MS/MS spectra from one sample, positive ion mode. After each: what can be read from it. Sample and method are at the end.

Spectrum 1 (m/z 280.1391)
* {164.093, 100%} <C7H10N5+>
* {72.081, 52%} <C4H10N+>
* {86.097, 45%} <C5H12N+>
* {128.107, 33%} <C7H14NO+>
* {84.081, 33%} <C5H10N+>
* {120.081, 29%} <C8H10N+>
* {70.065, 25%} <C4H8N+>
* {117.055, 22%} <C5H9O3+>
* {160.079, 20%}
* {166.086, 18%} <C9H12NO2+>
* {118.086, 17%} <C5H12NO2+>
* {234.134, 16%} <C11H16N5O+>
* {195.113, 14%} <C10H15N2O2+>
* {262.128, 12%}
* {116.071, 11%} <C5H10NO2+>
* {162.055, 10%} <C9H8NO2+>
* {83.049, 10%} <C5H7O+>
* {235.109, 10%}
* {70.029, 10%} <C3H4NO+>
* {87.044, 9%} <C4H7O2+>
* {156.102, 9%} <C8H14NO2+>
* {99.044, 8%} <C5H7O2+>
* {280.136, 8%}
* {216.123, 8%} <C11H14N5+>
* {162.076, 5%}
* {263.102, 5%}
* {221.129, 5%}
* {165.096, 5%}
* {136.076, 4%} <C8H10NO+>
* {262.071, 4%}
* {128.071, 4%} <C6H10NO2+>
* {149.024, 4%} <C8H5O3+>
* {69.070, 4%} <C5H9+>
Annotation: Tentative composition C12H18N5O3+. Retention time: 1.2 min.
Possible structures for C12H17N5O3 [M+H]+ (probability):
  0.07 CN(C)c1ncnc2c1ncn2C1CC(O)C(CO)O1
  0.04 N6-Ethyl-deoxyadenosine, CCNc1ncnc2c1ncn2C1CC(O)C(CO)O1
  0.89 not listed

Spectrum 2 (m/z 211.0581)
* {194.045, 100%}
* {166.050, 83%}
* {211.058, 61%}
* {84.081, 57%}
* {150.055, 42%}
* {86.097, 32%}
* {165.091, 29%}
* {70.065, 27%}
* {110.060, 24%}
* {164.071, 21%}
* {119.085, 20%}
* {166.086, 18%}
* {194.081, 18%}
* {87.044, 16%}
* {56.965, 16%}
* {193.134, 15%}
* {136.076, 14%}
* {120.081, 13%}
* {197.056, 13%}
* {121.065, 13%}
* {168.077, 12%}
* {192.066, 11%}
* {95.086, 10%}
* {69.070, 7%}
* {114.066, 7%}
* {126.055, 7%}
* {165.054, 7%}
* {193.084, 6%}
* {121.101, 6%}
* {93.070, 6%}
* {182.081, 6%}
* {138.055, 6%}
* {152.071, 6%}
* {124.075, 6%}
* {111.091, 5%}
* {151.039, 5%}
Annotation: Small ions: 87.044 C4H7O2+, 69.070 C5H9+. No confident formula. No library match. Retention time: 1.1 min.

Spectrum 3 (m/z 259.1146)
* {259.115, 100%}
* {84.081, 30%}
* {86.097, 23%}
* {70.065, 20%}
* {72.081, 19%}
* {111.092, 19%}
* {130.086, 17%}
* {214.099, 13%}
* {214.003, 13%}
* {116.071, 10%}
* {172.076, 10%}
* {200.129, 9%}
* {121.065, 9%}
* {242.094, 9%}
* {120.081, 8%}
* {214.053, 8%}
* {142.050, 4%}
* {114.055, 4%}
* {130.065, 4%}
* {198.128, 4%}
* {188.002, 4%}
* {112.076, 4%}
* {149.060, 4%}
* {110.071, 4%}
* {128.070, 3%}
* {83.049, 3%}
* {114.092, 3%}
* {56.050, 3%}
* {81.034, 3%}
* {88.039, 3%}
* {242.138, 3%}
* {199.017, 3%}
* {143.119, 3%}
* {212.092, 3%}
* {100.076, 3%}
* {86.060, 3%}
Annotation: Small ions: 130.065 C9H8N+, 116.071 C5H10NO2+, 111.092 C6H11N2+, 88.039 C3H6NO2+, 56.050 C3H6N+. No confident formula. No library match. Retention time: 1.2 min.

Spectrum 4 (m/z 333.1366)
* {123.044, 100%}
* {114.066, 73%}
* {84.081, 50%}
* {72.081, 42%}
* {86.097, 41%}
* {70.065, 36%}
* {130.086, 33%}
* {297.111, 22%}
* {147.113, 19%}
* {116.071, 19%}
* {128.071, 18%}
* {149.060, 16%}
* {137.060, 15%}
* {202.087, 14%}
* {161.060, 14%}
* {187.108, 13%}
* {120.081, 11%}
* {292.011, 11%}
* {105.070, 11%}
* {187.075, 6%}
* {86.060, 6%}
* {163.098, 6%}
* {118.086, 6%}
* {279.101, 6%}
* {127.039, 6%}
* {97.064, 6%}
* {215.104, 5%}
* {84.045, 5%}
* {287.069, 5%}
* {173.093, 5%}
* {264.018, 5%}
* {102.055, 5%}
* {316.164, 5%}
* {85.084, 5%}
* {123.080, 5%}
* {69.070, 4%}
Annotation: Small ions: 120.081 C8H10N+, 118.086 C5H12NO2+, 116.071 C5H10NO2+, 105.070 C8H9+, 86.097 C5H12N+, 86.060 C4H8NO+, 84.081 C5H10N+, 84.045 C4H6NO+, 72.081 C4H10N+, 70.065 C4H8N+. Commonly read as 86.097 (leucine or isoleucine immonium), 84.081 (lysine or pipecolate immonium), 70.065 (proline immonium), though other structures fit. Candidate ion formulas, none certain: C16H21N4O2S+ (88% of fragment height). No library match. Retention time: 1.2 min.

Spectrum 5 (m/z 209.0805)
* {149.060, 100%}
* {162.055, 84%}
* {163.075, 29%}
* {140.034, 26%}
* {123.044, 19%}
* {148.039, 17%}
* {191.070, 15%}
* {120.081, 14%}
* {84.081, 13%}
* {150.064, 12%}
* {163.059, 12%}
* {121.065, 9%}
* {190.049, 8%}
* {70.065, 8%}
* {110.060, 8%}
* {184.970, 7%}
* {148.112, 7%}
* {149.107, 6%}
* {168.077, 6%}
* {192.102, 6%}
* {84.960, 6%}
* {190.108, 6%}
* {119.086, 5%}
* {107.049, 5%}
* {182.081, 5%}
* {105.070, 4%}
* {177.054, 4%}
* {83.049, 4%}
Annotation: Precursor loses H2O to 191.070, CH2O2 to 163.075, C2H4O2 to 149.060. Small ions: 140.034 C6H6NO3+, 119.086 C9H11+, 70.065 C4H8N+. No confident formula. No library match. Retention time: 1.2 min.

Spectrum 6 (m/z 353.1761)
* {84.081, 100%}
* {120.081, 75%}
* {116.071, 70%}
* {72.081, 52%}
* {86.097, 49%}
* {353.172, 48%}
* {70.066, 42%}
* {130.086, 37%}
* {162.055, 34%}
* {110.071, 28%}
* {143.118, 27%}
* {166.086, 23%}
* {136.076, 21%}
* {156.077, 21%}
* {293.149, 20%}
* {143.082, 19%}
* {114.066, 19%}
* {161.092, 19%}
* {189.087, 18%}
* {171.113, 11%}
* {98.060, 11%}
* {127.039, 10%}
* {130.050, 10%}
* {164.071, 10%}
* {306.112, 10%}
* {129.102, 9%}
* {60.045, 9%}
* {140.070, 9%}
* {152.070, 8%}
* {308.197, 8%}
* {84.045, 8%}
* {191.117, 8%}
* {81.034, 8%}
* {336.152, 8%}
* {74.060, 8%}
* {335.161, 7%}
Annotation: Small ions: 130.050 C5H8NO3+, 120.081 C8H10N+, 116.071 C5H10NO2+, 86.097 C5H12N+, 84.081 C5H10N+, 84.045 C4H6NO+, 74.060 C3H8NO+, 72.081 C4H10N+, 70.066 C4H8N+, 60.045 C2H6NO+. Commonly read as 120.081 (phenylalanine immonium), 86.097 (leucine or isoleucine immonium), 84.081 (lysine or pipecolate immonium), though other structures fit. No confident formula. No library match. Retention time: 1.3 min.

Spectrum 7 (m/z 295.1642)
* {86.097, 100%} <C5H12N+>
* {182.129, 59%}
* {295.165, 57%} <precursor>
* {120.081, 29%} <C8H10N+>
* {84.081, 29%} <C5H10N+>
* {70.065, 29%} <C4H8N+>
* {114.066, 28%}
* {166.086, 25%} <C9H12NO2+>
* {177.102, 19%} <C10H13N2O+>
* {142.050, 17%} <C6H8NO3+>
* {101.060, 15%} <C5H9O2+>
* {84.044, 15%} <C4H6NO+>
* {277.118, 15%}
* {231.113, 14%} <C13H15N2O2+>
* {148.039, 14%} <C8H6NO2+>
* {72.081, 14%} <C4H10N+>
* {55.055, 11%} <C4H7+>
* {116.071, 10%} <C5H10NO2+>
* {195.113, 9%} <C10H15N2O2+>
* {100.076, 9%} <C5H10NO+>
* {182.081, 9%} <C9H12NO3+>
* {132.080, 8%} <C9H10N+>
* {248.091, 8%}
* {69.070, 8%} <C5H9+>
* {130.086, 7%} <C6H12NO2+>
* {250.107, 7%} <C13H16NO4+>
* {183.132, 7%}
* {83.049, 6%} <C5H7O+>
* {136.076, 6%} <C8H10NO+>
* {149.107, 5%} <C9H13N2+>
* {114.055, 5%} <C5H8NO2+>
* {102.055, 5%} <C4H8NO2+>
Annotation: [M+H]+ of C15H22N2O4; probably H-Leu-Tyr-OH, CC(C)CC(N)C(=O)NC(Cc1ccc(O)cc1)C(=O)O or a near isomer. Retention time: 1.2 min.

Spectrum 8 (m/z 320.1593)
* {320.159, 100%} <precursor>
* {275.186, 69%}
* {84.081, 48%} <C5H10N+>
* {70.066, 46%} <C4H8N+>
* {86.097, 38%} <C5H12N+>
* {72.081, 33%} <C4H10N+>
* {116.071, 23%} <C5H10NO2+>
* {130.086, 15%} <C6H12NO2+>
* {217.098, 14%} <C12H13N2O2+>
* {303.099, 9%}
* {260.175, 9%}
* {150.056, 8%} <C8H8NO2+>
* {84.044, 8%} <C4H6NO+>
* {87.044, 8%} <C4H7O2+>
* {127.039, 8%} <C6H7O3+>
* {159.092, 7%} <C10H11N2+>
* {114.067, 7%} <C4H8N3O+>
* {55.055, 7%} <C4H7+>
* {257.128, 7%} <C15H17N2O2+>
* {188.070, 7%} <C11H10NO2+>
* {275.138, 7%} <C15H19N2O3+>
* {74.060, 7%} <C3H8NO+>
* {146.060, 6%} <C9H8NO+>
* {191.117, 6%} <C11H15N2O+>
* {217.136, 6%}
* {201.103, 6%} <C12H13N2O+>
* {56.050, 6%} <C3H6N+>
* {126.055, 5%} <C6H8NO2+>
* {144.102, 5%} <C7H14NO2+>
* {303.133, 5%} <C16H19N2O4+>
* {247.111, 5%}
* {88.040, 5%} <C3H6NO2+>
* {110.072, 5%} <C5H8N3+>
* {185.130, 5%}
* {114.055, 5%} <C5H8NO2+>
* {83.049, 5%} <C5H7O+>
Annotation: Tentative composition C16H22N3O4+. This scan alone may not settle the call. Retention time: 1.2 min.

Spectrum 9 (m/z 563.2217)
* {84.081, 100%} <C5H10N+>
* {130.086, 81%} <C6H12NO2+>
* {563.224, 35%} <precursor>
* {86.097, 31%} <C5H12N+>
* {239.070, 29%} <C15H11O3+>
* {267.064, 25%} <C16H11O4+>
* {269.080, 24%} <C16H13O4+>
* {293.080, 18%} <C18H13O4+>
* {128.071, 18%} <C6H10NO2+>
* {545.213, 11%} <C27H33N2O10+>
* {147.112, 11%} <C6H15N2O2+>
* {126.055, 11%} <C6H8NO2+>
* {116.071, 9%} <C5H10NO2+>
* {546.221, 9%}
* {227.176, 8%} <C12H23N2O2+>
* {335.092, 8%}
* {133.061, 8%} <C4H9N2O3+>
* {297.075, 7%} <C17H13O5+>
* {351.087, 7%}
* {107.049, 7%} <C7H7O+>
* {265.086, 7%} <C17H13O3+>
* {138.055, 6%} <C7H8NO2+>
* {72.081, 6%} <C4H10N+>
* {371.111, 6%}
* {241.086, 6%} <C15H13O3+>
* {323.368, 6%}
* {129.102, 6%} <C6H13N2O+>
* {323.091, 6%} <C19H15O5+>
* {201.125, 6%}
* {211.043, 5%}
* {70.065, 5%} <C4H8N+>
* {84.045, 5%} <C4H6NO+>
* {160.824, 5%}
* {132.065, 5%} <C5H10NO3+>
* {181.002, 5%}
* {68.071, 4%}
Annotation: Tentative composition C27H35N2O11+. Retention time: 1.2 min.

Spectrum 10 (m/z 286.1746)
* {116.071, 100%} <C5H10NO2+>
* {173.092, 61%} <C7H13N2O3+>
* {86.097, 61%} <C5H12N+>
* {70.065, 46%} <C4H8N+>
* {210.058, 34%}
* {84.081, 29%} <C5H10N+>
* {167.034, 24%}
* {286.177, 22%} <precursor>
* {72.081, 22%} <C4H10N+>
* {147.044, 17%} <C9H7O2+>
* {144.102, 17%} <C7H14NO2+>
* {217.064, 16%}
* {152.071, 16%} <C8H10NO2+>
* {169.043, 13%}
* {120.081, 11%} <C8H10N+>
* {121.065, 11%} <C8H9O+>
* {269.197, 11%}
* {127.087, 10%} <C6H11N2O+>
* {241.081, 10%}
* {107.049, 10%} <C7H7O+>
* {110.071, 10%} <C5H8N3+>
* {136.062, 10%}
* {143.118, 8%} <C7H15N2O+>
* {135.092, 5%} <C8H11N2+>
* {130.086, 5%} <C6H12NO2+>
* {114.066, 5%} <C4H8N3O+>
* {69.070, 4%} <C5H9+>
* {241.155, 4%} <C12H21N2O3+>
* {84.045, 4%} <C4H6NO+>
Annotation: Ion C13H24N3O4+, likely [M+H]+ of C13H23N3O4; structure open. Retention time: 1.2 min.
Possible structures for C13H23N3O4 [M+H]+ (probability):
  0.19 CC(C)CC(N)C(=O)NCC(=O)N1CCCC1C(=O)O
  0.14 Ile-Gly-Pro, CCC(C)C(N)C(=O)NCC(=O)N1CCCC1C(=O)O
  0.10 Leu-Pro-Gly, CC(C)CC(N)C(=O)N1CCCC1C(=O)NCC(=O)O
  0.06 Gly-Leu-Pro, CC(C)CC(NC(=O)CN)C(=O)N1CCCC1C(=O)O
  0.04 Gly-Ile-Pro, CCC(C)C(NC(=O)CN)C(=O)N1CCCC1C(=O)O
  0.47 not listed

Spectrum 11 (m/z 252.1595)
* {252.160, 100%} <precursor>
* {136.076, 22%} <C8H10NO+>
* {84.081, 17%} <C5H10N+>
* {70.065, 17%} <C4H8N+>
* {104.107, 15%} <C5H14NO+>
* {190.122, 14%} <C12H16NO+>
* {206.094, 12%} <C12H14O3+•>
* {86.097, 11%} <C5H12N+>
* {72.081, 10%} <C4H10N+>
* {193.134, 6%}
* {120.081, 6%} <C8H10N+>
* {138.053, 6%}
* {154.085, 6%}
* {69.070, 6%} <C5H9+>
* {132.102, 6%} <C6H14NO2+>
* {130.086, 6%} <C6H12NO2+>
* {70.029, 5%} <C3H4NO+>
* {110.071, 5%}
* {71.086, 4%} <C5H11+>
* {116.071, 3%} <C5H10NO2+>
* {129.102, 3%}
* {91.054, 3%} <C7H7+>
* {175.124, 3%}
* {57.070, 2%} <C4H9+>
* {162.128, 2%} <C11H16N+>
* {208.134, 2%} <C12H18NO2+>
* {166.087, 2%} <C9H12NO2+>
* {114.066, 2%}
* {87.044, 2%} <C4H7O2+>
* {207.150, 2%}
* {123.044, 2%} <C7H7O2+>
* {218.129, 2%}
* {118.086, 2%} <C5H12NO2+>
* {164.071, 2%} <C9H10NO2+>
* {236.038, 2%}
* {134.096, 2%} <C9H12N+>
Annotation: Tentative composition C14H22NO3+. This scan alone may not settle the call. Retention time: 1.3 min.

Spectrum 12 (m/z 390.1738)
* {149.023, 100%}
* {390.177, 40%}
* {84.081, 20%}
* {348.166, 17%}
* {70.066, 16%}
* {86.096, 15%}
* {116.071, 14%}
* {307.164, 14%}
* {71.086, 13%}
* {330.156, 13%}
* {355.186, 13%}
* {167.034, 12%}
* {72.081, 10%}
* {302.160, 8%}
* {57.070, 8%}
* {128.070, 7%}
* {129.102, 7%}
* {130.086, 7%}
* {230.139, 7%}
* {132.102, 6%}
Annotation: Small ions: 116.071 C5H10NO2+, 86.096 C5H12N+, 84.081 C5H10N+, 72.081 C4H10N+, 71.086 C5H11+, 70.066 C4H8N+, 57.070 C4H9+. Commonly read as 84.081 (lysine or pipecolate immonium), 70.066 (proline immonium), though other structures fit. Candidate ion formulas, none certain: C17H28NO9+ (89% of fragment height). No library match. Retention time: 1.3 min.

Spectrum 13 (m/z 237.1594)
* {237.160, 100%} <precursor>
* {196.144, 59%}
* {107.049, 47%} <C7H7O+>
* {214.002, 25%}
* {72.081, 23%} <C4H10N+>
* {120.081, 23%} <C8H10N+>
* {137.107, 16%} <C8H13N2+>
* {84.081, 15%} <C5H10N+>
* {195.992, 10%}
* {173.060, 10%}
* {192.102, 10%} <C11H14NO2+>
* {148.112, 9%} <C10H14N+>
* {70.065, 9%} <C4H8N+>
* {86.096, 8%} <C5H12N+>
* {125.071, 8%} <C6H9N2O+>
* {213.922, 7%}
* {220.145, 7%}
* {178.134, 6%}
* {179.118, 6%} <C10H15N2O+>
* {219.065, 6%}
* {192.065, 5%}
* {145.065, 5%} <C10H9O+>
* {103.039, 5%}
* {58.066, 5%} <C3H8N+>
* {138.091, 4%} <C8H12NO+>
* {151.123, 4%} <C9H15N2+>
* {105.070, 4%} <C8H9+>
* {87.044, 4%} <C4H7O2+>
* {108.053, 4%}
* {232.013, 4%}
Annotation: Ion C13H21N2O2+, likely [M+H]+ of C13H20N2O2; structure open. Retention time: 1.2 min.
Possible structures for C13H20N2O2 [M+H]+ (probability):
  0.48 N-(4-aminobutyl)-3-(4-hydroxyphenyl)propanimidic acid, NCCCCNC(=O)CCc1ccc(O)cc1
  0.03 N-(4-aminobutyl)-3-(2-hydroxyphenyl)propanamide, NCCCCNC(=O)CCc1ccccc1O
  0.49 not listed

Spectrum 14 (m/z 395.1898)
* {120.081, 100%} <C8H10N+>
* {72.081, 69%} <C4H10N+>
* {84.081, 62%} <C5H10N+>
* {86.096, 48%} <C5H12N+>
* {70.065, 46%} <C4H8N+>
* {116.071, 34%} <C5H10NO2+>
* {165.102, 33%} <C9H13N2O+>
* {110.071, 23%} <C5H8N3+>
* {84.045, 21%} <C4H6NO+>
* {169.097, 13%} <C8H13N2O2+>
* {166.086, 13%} <C9H12NO2+>
* {136.076, 12%} <C8H10NO+>
* {114.066, 12%} <C4H8N3O+>
* {130.086, 11%} <C6H12NO2+>
* {186.123, 11%} <C8H16N3O2+>
* {86.060, 10%} <C4H8NO+>
* {214.119, 10%} <C9H16N3O3+>
* {395.186, 10%}
* {276.134, 10%} <C14H18N3O3+>
* {81.033, 10%} <C5H5O+>
* {156.077, 10%} <C6H10N3O2+>
* {152.070, 8%} <C8H10NO2+>
* {151.038, 7%} <C8H7O3+>
* {349.141, 7%} <C17H21N2O6+>
* {314.915, 7%}
* {132.066, 7%} <C5H10NO3+>
* {140.069, 7%}
* {124.038, 6%} <C6H6NO2+>
* {87.056, 6%} <C3H7N2O+>
* {128.070, 6%} <C6H10NO2+>
* {88.039, 5%} <C3H6NO2+>
* {57.084, 5%}
* {130.028, 5%}
* {88.979, 5%}
Annotation: Tentatively Phe-Gln-Thr, CC(O)C(NC(=O)C(CCC(N)=O)NC(=O)C(N)Cc1ccccc1)C(=O)O or a related isomer (C18H26N4O6, [M+H]+). Retention time: 1.2 min.
Possible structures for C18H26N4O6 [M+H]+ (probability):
  0.70 Phe-Gln-Thr, CC(O)C(NC(=O)C(CCC(N)=O)NC(=O)C(N)Cc1ccccc1)C(=O)O
  0.30 not listed

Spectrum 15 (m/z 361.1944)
* {200.128, 100%} <C10H18NO3+>
* {102.091, 78%} <C5H12NO+>
* {70.065, 69%} <C4H8N+>
* {86.097, 69%} <C5H12N+>
* {307.165, 64%} <C16H23N2O4+>
* {84.081, 53%} <C5H10N+>
* {116.071, 50%} <C5H10NO2+>
* {325.176, 36%} <C16H25N2O5+>
* {203.102, 27%} <C8H15N2O4+>
* {123.117, 24%} <C9H15+>
* {118.086, 24%} <C5H12NO2+>
* {164.107, 22%} <C10H14NO+>
* {72.081, 21%} <C4H10N+>
* {114.066, 20%}
* {74.060, 20%} <C3H8NO+>
* {129.102, 17%} <C6H13N2O+>
* {218.140, 17%} <C10H20NO4+>
* {130.087, 15%} <C6H12NO2+>
* {136.076, 11%} <C8H10NO+>
* {84.044, 11%} <C4H6NO+>
* {343.187, 10%} <C16H27N2O6+>
* {110.071, 10%}
* {69.070, 9%} <C5H9+>
* {140.070, 9%} <C7H10NO2+>
* {128.107, 8%} <C7H14NO+>
* {81.034, 8%} <C5H5O+>
* {85.084, 7%}
* {108.044, 7%} <C6H6NO+>
* {308.166, 7%}
* {182.117, 7%} <C10H16NO2+>
* {121.065, 7%} <C8H9O+>
* {102.055, 6%} <C4H8NO2+>
* {152.071, 6%} <C8H10NO2+>
* {180.066, 6%} <C9H10NO3+>
* {201.130, 6%}
* {130.050, 6%} <C5H8NO3+>
Annotation: Tentative composition C16H29N2O7+. This scan alone may not settle the call. Retention time: 1.2 min.

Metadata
Sample origin: Mus musculus
Instrument: Q Exactive
Preparation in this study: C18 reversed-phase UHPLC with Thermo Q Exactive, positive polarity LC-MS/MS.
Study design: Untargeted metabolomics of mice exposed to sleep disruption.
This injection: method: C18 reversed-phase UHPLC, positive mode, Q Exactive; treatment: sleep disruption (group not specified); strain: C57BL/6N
Data set: ONR MouseStudy
